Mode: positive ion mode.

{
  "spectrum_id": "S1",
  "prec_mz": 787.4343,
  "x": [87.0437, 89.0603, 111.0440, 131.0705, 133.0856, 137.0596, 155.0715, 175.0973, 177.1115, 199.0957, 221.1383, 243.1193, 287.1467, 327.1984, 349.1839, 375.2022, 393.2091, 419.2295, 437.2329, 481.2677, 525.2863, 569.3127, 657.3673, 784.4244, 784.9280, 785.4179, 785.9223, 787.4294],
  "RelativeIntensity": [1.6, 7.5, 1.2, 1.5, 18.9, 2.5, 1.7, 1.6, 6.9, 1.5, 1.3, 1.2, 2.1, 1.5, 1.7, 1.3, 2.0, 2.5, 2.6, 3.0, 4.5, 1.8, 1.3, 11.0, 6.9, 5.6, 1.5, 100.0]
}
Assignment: Small ions: 133.0856 C6H13O3+, 131.0705 C6H11O3+, 111.0440 C6H7O2+, 87.0437 C4H7O2+. Possible markers: 133.0856 (polyethylene glycol unit). No confident formula. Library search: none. Observed at 4.6 min.

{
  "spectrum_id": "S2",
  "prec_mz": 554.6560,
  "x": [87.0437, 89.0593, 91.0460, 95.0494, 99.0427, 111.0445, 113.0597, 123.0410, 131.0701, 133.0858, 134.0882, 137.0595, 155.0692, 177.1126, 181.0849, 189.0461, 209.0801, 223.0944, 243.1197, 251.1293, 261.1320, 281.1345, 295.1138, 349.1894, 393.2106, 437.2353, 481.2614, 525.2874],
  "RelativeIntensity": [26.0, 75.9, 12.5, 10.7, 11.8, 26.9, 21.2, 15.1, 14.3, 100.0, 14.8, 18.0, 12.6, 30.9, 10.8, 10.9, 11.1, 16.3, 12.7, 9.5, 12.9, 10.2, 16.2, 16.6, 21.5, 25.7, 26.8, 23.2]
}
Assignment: Small ions: 133.0858 C6H13O3+, 131.0701 C6H11O3+, 113.0597 C6H9O2+, 111.0445 C6H7O2+, 95.0494 C6H7O+, 89.0593 C4H9O2+, 87.0437 C4H7O2+. Possible markers: 133.0858 (polyethylene glycol unit), 89.0593 (polyethylene glycol unit). No confident formula. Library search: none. Observed at 4.7 min.

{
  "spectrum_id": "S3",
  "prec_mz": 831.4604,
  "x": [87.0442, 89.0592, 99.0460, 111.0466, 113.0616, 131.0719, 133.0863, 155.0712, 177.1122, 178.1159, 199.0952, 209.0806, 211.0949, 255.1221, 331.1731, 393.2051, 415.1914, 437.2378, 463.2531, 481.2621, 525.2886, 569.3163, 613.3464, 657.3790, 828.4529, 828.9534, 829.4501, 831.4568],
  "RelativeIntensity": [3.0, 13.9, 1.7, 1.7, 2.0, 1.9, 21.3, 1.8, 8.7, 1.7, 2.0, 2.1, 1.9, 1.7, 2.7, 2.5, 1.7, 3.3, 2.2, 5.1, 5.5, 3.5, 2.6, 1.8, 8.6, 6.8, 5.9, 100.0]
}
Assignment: Small ions: 133.0863 C6H13O3+, 89.0592 C4H9O2+, 87.0442 C4H7O2+. Possible markers: 133.0863 (polyethylene glycol unit), 89.0592 (polyethylene glycol unit). No confident formula. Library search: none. Observed at 4.7 min.

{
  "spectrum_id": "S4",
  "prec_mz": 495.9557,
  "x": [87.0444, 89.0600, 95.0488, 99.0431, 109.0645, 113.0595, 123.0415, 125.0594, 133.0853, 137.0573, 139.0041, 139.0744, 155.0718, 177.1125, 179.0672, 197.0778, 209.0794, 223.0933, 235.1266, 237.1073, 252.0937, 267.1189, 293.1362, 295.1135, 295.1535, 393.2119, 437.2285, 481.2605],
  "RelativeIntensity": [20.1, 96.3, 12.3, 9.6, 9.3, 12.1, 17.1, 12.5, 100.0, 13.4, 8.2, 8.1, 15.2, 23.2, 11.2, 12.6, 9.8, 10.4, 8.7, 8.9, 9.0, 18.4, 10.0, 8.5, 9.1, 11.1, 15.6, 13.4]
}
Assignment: Small ions: 125.0594 C7H9O2+, 113.0595 C6H9O2+, 109.0645 C7H9O+, 95.0488 C6H7O+, 89.0600 C4H9O2+, 87.0444 C4H7O2+. Possible markers: 89.0600 (polyethylene glycol unit). No confident formula. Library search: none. Observed at 4.6 min.

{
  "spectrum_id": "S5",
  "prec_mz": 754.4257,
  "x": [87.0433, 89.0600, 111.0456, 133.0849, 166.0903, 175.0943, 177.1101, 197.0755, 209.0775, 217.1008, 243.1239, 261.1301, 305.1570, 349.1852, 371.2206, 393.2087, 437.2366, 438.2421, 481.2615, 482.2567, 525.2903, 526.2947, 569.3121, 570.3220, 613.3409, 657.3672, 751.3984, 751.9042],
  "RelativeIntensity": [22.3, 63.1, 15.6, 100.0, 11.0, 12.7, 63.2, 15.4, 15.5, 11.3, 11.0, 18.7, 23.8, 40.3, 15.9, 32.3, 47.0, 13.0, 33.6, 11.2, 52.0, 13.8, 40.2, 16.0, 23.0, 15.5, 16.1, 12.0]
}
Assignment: Small ions: 89.0600 C4H9O2+. Possible markers: 89.0600 (polyethylene glycol unit). No confident formula. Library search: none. Observed at 4.6 min.

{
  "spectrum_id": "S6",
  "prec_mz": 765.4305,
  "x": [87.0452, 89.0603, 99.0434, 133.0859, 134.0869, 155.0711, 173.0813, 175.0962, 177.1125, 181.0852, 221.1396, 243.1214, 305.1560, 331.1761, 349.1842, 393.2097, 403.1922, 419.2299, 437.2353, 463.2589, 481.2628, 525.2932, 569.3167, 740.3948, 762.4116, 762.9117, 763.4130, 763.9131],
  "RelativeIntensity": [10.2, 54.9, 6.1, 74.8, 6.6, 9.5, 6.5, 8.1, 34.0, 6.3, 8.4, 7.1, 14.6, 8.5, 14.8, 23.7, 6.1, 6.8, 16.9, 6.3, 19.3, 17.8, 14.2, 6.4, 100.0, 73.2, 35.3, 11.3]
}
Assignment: Small ions: 133.0859 C6H13O3+. Possible markers: 133.0859 (polyethylene glycol unit). No confident formula. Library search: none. Observed at 4.6 min.

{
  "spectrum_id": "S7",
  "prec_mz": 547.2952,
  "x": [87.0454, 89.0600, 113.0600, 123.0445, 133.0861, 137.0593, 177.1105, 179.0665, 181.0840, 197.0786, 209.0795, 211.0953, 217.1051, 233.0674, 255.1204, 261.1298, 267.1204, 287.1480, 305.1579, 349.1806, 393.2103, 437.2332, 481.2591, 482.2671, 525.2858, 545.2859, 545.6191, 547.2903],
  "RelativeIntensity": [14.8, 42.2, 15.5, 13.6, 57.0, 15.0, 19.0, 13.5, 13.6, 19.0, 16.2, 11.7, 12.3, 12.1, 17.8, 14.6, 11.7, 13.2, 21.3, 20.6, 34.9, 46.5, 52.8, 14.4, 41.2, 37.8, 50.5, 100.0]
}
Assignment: Small ions: 133.0861 C6H13O3+, 113.0600 C6H9O2+, 89.0600 C4H9O2+. Possible markers: 133.0861 (polyethylene glycol unit), 89.0600 (polyethylene glycol unit). No confident formula. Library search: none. Observed at 4.7 min.

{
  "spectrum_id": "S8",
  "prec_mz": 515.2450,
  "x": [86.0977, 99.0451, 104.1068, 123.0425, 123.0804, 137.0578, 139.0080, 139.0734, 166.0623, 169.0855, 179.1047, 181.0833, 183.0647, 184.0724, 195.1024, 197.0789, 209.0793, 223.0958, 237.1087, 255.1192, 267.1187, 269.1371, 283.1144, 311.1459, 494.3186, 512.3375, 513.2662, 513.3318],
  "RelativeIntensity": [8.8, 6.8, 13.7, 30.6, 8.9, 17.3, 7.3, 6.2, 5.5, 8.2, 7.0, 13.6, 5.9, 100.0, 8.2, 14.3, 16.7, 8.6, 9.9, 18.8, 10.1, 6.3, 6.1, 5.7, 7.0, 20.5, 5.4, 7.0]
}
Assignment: Small ions: 104.1068 C5H14NO+. No confident formula. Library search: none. Observed at 5.6 min.

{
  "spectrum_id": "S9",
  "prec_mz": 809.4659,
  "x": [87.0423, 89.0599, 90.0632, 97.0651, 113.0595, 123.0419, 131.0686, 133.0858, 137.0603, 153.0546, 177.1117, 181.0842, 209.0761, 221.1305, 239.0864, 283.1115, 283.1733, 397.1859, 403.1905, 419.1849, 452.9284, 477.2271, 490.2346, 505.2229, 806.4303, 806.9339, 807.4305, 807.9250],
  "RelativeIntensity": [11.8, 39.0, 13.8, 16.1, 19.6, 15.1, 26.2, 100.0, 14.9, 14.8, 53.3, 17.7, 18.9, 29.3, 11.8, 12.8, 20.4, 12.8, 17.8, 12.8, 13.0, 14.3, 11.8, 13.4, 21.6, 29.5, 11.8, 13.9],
  "ann": ["", "C4H9O2+", "", "C6H9O+", "C6H9O2+", "", "", "C6H13O3+", "", "C8H9O3+", "C8H17O4+", "", "", "", "C19H11+", "C21H15O+", "", "C20H29O8+", "C26H27O4+", "C26H27O5+", "", "", "", "", "", "", "", ""]
}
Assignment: Tentative composition C41H70NaO14+. Observed at 4.7 min.
Possible structures for C41H70O14 [M+Na]+ (probability): CC1OC(OC2C(O)CC(OC3C(O)CC(OC4CCC5(C)C(CCC6C5CC(O)C5(C)C(C(CO)CCO)CCC65O)C4)OC3C)OC2C)CC(O)C1O 0.15; not listed 0.85

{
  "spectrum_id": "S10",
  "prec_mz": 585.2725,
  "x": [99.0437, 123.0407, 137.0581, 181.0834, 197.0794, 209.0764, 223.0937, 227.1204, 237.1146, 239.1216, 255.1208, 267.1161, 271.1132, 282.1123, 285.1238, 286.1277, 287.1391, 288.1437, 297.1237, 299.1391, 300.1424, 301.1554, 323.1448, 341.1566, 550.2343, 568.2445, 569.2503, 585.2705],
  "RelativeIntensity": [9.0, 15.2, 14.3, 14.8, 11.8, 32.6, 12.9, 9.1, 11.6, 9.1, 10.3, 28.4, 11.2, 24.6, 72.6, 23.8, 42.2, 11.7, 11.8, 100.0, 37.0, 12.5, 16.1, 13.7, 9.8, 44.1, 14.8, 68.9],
  "ann": ["C5H7O2+", "", "", "", "", "", "", "", "", "", "", "", "", "C17H16NO3+", "C16H17N2O3+", "", "C16H19N2O3+", "", "C17H17N2O3+", "C17H19N2O3+", "", "C17H21N2O3+", "", "", "C33H32N3O5+ loss of H2O + NH3", "C33H34N3O6+ loss of NH3", "", ""]
}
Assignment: Tentative composition C33H37N4O6+. Class: Tetrapyrroles and derivatives. Observed at 5.4 min.
Possible structures for C33H36N4O6 [M+H]+ (probability): C=CC1=C(C)C(=O)NC1=Cc1[nH]c(Cc2[nH]c(C=C3N=C4OCCC4=C3C)c(C)c2CCC(=O)O)c(CCC(=O)O)c1C 0.15; C=C=c1c(C)c(O)[nH]c1=Cc1[nH]c(Cc2[nH]c(C=c3[nH]c(O)c(C)c3=C=C)c(C)c2CCC(=O)O)c(CCC(=O)O)c1C 0.13; Lumirubin, C=CC1=C(C)C(=Cc2[nH]c(CC3=C(CCC(=O)O)C4(C)CC=C5C(=CC4=N3)NC(=O)C5C)c(CCC(=O)O)c2C)NC1=O 0.11; CC=C1C(=Cc2[nH]c(C=c3[nH]c4c(c3CCC(=O)O)CCC3=C(CC)C(=O)N=C3C=4)c(CCC(=O)O)c2C)NC(=O)C1C 0.04; not listed 0.57

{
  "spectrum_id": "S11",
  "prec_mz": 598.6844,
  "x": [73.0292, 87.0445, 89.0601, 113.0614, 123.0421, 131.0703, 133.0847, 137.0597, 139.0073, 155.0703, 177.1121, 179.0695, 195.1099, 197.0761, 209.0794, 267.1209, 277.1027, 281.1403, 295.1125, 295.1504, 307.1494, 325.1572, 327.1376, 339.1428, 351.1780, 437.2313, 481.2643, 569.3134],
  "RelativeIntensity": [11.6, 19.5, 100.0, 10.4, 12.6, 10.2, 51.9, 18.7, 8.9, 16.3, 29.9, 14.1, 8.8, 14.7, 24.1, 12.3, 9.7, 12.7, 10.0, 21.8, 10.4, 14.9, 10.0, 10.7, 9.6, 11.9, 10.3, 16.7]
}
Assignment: Small ions: 155.0703 C8H11O3+, 131.0703 C6H11O3+, 89.0601 C4H9O2+, 87.0445 C4H7O2+. Possible markers: 89.0601 (polyethylene glycol unit). No confident formula. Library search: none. Observed at 4.8 min.

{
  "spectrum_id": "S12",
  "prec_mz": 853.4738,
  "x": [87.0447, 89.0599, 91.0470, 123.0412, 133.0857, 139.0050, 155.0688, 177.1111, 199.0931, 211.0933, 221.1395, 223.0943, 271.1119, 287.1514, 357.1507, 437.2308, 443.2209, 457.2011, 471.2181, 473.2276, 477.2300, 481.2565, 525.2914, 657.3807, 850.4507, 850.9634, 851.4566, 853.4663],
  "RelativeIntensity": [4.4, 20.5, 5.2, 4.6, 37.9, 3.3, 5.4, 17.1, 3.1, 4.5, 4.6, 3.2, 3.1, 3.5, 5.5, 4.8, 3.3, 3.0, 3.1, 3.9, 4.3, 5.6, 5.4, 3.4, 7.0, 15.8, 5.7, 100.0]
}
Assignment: Small ions: 133.0857 C6H13O3+, 89.0599 C4H9O2+. Possible markers: 133.0857 (polyethylene glycol unit), 89.0599 (polyethylene glycol unit). No confident formula. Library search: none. Observed at 4.7 min.

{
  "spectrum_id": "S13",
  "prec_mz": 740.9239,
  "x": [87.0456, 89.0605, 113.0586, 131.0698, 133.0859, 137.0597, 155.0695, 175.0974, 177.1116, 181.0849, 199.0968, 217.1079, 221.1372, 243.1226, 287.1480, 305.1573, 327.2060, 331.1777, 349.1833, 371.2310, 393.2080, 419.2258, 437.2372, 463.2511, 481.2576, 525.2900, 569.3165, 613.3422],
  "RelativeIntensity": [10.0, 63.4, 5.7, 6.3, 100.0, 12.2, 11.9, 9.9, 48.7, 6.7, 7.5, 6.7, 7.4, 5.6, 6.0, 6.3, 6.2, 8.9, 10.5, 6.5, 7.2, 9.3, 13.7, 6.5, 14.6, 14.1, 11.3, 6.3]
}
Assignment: Small ions: 133.0859 C6H13O3+, 131.0698 C6H11O3+. Possible markers: 133.0859 (polyethylene glycol unit). No confident formula. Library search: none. Observed at 4.6 min.

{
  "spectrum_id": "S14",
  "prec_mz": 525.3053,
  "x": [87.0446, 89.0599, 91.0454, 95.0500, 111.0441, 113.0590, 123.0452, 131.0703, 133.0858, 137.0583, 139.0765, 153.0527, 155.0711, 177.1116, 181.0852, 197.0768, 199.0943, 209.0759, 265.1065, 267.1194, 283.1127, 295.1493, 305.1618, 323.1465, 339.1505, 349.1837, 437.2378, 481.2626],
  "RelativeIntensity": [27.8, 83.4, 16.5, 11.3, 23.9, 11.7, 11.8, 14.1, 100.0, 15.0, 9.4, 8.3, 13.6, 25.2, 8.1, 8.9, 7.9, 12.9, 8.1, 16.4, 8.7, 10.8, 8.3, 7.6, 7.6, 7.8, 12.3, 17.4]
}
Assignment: Small ions: 133.0858 C6H13O3+, 131.0703 C6H11O3+, 111.0441 C6H7O2+, 89.0599 C4H9O2+. Possible markers: 133.0858 (polyethylene glycol unit), 89.0599 (polyethylene glycol unit). No confident formula. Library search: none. Observed at 4.6 min.

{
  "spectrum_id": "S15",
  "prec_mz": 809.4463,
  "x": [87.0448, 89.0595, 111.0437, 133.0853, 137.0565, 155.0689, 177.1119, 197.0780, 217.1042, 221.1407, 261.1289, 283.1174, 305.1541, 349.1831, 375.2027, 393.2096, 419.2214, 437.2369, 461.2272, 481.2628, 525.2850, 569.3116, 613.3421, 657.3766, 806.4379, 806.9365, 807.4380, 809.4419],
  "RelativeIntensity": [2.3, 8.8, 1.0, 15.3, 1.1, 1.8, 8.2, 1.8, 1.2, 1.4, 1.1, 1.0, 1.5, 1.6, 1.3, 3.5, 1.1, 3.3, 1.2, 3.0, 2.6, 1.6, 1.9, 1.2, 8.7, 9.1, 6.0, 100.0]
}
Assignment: Small ions: 111.0437 C6H7O2+, 89.0595 C4H9O2+. Possible markers: 89.0595 (polyethylene glycol unit). No confident formula. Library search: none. Observed at 4.6 min.

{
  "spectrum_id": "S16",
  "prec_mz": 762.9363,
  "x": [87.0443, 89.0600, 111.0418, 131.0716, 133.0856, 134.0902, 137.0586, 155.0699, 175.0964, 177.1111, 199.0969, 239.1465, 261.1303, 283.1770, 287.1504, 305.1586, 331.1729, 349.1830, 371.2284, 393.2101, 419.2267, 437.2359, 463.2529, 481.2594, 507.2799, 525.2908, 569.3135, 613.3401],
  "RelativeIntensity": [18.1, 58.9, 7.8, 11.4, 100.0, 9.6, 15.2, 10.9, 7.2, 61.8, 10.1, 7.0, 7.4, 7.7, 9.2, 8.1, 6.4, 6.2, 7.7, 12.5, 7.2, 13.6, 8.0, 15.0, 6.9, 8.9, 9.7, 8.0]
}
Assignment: Small ions: 155.0699 C8H11O3+, 133.0856 C6H13O3+, 89.0600 C4H9O2+, 87.0443 C4H7O2+. Possible markers: 133.0856 (polyethylene glycol unit), 89.0600 (polyethylene glycol unit). No confident formula. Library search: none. Observed at 4.6 min.

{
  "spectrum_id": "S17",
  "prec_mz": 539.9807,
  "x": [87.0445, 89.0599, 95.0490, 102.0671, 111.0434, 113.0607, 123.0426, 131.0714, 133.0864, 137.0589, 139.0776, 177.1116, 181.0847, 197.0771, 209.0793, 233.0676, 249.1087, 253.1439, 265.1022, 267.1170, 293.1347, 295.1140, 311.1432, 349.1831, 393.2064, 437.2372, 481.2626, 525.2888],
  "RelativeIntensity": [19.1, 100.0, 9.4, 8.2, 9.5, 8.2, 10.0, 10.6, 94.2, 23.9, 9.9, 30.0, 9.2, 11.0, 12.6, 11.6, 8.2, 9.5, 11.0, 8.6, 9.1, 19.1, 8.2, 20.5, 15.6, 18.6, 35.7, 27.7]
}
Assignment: Small ions: 133.0864 C6H13O3+, 95.0490 C6H7O+, 89.0599 C4H9O2+, 87.0445 C4H7O2+. Possible markers: 133.0864 (polyethylene glycol unit), 89.0599 (polyethylene glycol unit). No confident formula. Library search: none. Observed at 4.7 min.

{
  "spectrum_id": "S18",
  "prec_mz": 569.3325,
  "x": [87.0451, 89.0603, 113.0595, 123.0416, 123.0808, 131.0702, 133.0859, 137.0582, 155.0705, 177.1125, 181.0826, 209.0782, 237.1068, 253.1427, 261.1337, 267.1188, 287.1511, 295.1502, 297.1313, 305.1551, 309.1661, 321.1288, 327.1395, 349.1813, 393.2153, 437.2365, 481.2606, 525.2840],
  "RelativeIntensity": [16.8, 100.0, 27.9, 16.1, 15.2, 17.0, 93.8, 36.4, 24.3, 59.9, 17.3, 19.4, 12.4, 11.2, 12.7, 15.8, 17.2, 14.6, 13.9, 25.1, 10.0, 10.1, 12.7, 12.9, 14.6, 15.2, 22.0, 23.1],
  "ann": ["", "C4H9O2+", "C6H9O2+", "", "", "C6H11O3+", "C6H13O3+", "", "C8H11O3+", "C8H17O4+", "", "", "", "C14H21O4+", "C12H21O6+", "", "", "", "", "", "", "", "", "", "", "C20H37O10+", "", ""]
}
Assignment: Tentative composition C30H49O10+. This scan alone may not settle the call. Observed at 4.7 min.

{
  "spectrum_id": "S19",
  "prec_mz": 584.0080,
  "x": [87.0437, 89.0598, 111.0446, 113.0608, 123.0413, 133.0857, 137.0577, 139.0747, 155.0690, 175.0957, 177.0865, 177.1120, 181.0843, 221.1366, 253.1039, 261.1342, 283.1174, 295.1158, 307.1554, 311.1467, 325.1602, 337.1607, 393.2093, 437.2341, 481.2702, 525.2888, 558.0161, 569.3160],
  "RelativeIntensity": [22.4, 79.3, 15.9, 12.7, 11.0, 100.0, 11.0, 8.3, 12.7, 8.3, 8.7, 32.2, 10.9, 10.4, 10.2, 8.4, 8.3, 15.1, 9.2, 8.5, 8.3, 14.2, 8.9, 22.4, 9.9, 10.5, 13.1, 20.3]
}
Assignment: Small ions: 133.0857 C6H13O3+, 89.0598 C4H9O2+, 87.0437 C4H7O2+. Possible markers: 133.0857 (polyethylene glycol unit), 89.0598 (polyethylene glycol unit). No confident formula. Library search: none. Observed at 4.7 min.

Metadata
Species named by the depositors: Homo sapiens
MS platform: maXis
Preparation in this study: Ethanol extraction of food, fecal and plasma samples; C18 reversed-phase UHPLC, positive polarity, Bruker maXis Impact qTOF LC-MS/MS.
Run details: method: C18 RP-UHPLC, positive polarity, Bruker maXis Impact; extract: ethanol
Title: CIAO C18-LC-MS/MS Positive Polarity
Repository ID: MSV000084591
